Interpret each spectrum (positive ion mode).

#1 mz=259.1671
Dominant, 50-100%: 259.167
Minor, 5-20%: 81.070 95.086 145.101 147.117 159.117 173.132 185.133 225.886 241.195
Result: Low-mass fragments fit 173.132 C13H17+, 147.117 C11H15+, 95.086 C7H11+, 81.070 C6H9+. No confident formula. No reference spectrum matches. RT = 4.6 min

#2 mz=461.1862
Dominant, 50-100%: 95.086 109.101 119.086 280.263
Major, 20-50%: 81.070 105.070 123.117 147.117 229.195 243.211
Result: Low-mass fragments fit 147.117 C11H15+, 119.086 C9H11+, 109.101 C8H13+, 105.070 C8H9+, 95.086 C7H11+, 81.070 C6H9+. No confident formula. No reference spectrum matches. RT = 4.6 min

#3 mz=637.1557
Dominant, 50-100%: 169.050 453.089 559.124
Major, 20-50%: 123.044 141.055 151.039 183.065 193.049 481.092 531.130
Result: Low-mass fragments fit 123.044 C7H7O2+. No confident formula. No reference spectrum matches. RT = 4.6 min

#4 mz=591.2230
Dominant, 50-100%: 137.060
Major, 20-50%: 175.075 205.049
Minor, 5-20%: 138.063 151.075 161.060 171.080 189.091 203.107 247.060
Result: No confident formula. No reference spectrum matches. RT = 4.6 min

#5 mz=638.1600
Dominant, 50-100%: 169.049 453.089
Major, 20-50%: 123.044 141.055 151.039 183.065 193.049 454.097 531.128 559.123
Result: Likely formula C32H28O14 ([M+H]+, ion C32H29O14+). Class: Benzopyrans. What was isolated is the M+1 isotope of that ion. (p = 0.89). RT = 4.6 min

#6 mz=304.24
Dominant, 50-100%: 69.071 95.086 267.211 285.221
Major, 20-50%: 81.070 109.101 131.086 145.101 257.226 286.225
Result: Low-mass fragments fit 145.101 C11H13+, 131.086 C10H11+, 109.101 C8H13+, 95.086 C7H11+, 81.070 C6H9+, 69.071 C5H9+. No confident formula. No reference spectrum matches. RT = 4.6 min

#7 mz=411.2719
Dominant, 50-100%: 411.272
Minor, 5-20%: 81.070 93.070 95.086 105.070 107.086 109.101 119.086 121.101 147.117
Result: Low-mass fragments fit 147.117 C11H15+, 119.086 C9H11+, 109.101 C8H13+, 107.086 C8H11+, 105.070 C8H9+, 95.086 C7H11+, 93.070 C7H9+, 81.070 C6H9+. No confident formula. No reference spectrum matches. RT = 4.7 min

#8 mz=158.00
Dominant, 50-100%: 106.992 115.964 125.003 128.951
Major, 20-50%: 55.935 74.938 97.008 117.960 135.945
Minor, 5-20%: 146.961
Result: Reads as inorganic or metal-containing ion. (p = 0.80). RT = 4.7 min

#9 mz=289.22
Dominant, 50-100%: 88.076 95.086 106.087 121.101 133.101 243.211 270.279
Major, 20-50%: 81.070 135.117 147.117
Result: Low-mass fragments fit 106.087 C4H12NO2+, 88.076 C4H10NO+, 81.070 C6H9+. No confident formula. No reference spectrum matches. RT = 4.7 min

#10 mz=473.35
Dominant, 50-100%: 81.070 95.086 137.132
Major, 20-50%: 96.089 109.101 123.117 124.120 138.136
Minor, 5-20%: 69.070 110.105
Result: Low-mass fragments fit 137.132 C10H17+, 109.101 C8H13+, 95.086 C7H11+, 81.070 C6H9+, 69.070 C5H9+. No confident formula. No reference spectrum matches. RT = 4.7 min

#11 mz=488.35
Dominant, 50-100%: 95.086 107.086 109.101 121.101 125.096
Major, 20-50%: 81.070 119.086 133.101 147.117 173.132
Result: Low-mass fragments fit 173.132 C13H17+, 147.117 C11H15+, 119.086 C9H11+, 109.101 C8H13+, 107.086 C8H11+, 95.086 C7H11+, 81.070 C6H9+. No confident formula. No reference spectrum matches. RT = 4.7 min

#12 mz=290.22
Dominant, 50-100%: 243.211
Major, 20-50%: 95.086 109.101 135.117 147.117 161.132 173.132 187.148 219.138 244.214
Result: Ion formula probably C19H29O2+. What was isolated is the M+1 isotope of that ion. (p = 0.88). RT = 4.7 min

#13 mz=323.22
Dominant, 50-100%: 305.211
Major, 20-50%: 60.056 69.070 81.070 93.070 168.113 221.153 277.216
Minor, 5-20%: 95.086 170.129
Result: Low-mass fragments fit 170.129 C8H16N3O+, 168.113 C8H14N3O+, 95.086 C7H11+, 93.070 C7H9+, 81.070 C6H9+, 69.070 C5H9+. No confident formula. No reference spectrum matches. RT = 4.8 min

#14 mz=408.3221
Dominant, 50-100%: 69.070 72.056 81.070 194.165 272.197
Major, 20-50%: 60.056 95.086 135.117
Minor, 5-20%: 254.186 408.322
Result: Low-mass fragments fit 95.086 C7H11+, 81.070 C6H9+, 69.070 C5H9+. No confident formula. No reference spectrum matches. RT = 4.8 min

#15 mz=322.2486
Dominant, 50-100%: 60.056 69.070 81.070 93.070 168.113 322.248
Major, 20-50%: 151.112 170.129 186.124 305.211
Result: Low-mass fragments fit 170.129 C8H16N3O+, 168.113 C8H14N3O+, 93.070 C7H9+, 81.070 C6H9+, 69.070 C5H9+. No confident formula. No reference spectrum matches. RT = 4.8 min

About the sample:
Organism: Euphorbiaceae
MS platform: Q-Exactive Plus
Preparation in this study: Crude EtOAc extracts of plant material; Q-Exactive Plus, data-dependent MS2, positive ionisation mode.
Material: plant crude extract
Extract: ethyl acetate
Setting: New Caledonia
Method: Q-Exactive Plus, ddMS2, positive mode
Project: New Caledonian Euphorbiaceae part1
